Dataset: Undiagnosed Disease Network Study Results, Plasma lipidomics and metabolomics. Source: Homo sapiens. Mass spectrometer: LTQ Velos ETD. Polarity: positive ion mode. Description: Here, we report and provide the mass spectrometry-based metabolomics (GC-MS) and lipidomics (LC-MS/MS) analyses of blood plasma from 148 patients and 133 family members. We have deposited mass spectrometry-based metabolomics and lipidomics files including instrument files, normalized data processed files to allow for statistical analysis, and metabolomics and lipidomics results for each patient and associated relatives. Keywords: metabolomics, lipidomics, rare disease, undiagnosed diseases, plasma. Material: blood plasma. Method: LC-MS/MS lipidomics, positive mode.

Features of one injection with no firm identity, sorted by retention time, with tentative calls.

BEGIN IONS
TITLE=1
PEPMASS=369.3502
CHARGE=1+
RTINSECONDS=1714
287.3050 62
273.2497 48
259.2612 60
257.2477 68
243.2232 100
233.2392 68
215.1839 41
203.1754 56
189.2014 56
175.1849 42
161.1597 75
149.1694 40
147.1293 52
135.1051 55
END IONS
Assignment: Ion formula C27H45+; adduct and structure open. A better scan would help confirm this. Some main peaks are unassigned, so the spectrum may be mixed.

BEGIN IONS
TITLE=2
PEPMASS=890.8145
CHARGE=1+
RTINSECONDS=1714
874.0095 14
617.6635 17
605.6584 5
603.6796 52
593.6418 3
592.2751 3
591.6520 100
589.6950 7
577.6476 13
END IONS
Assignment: Best ion formula, uncertain: C56H108NO6+.

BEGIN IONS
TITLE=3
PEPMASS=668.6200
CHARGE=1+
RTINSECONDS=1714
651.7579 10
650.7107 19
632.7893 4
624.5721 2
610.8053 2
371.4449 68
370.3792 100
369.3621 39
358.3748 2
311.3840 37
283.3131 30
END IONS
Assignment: Best ion formula, uncertain: C41H82NO5+. A better scan would help confirm this.
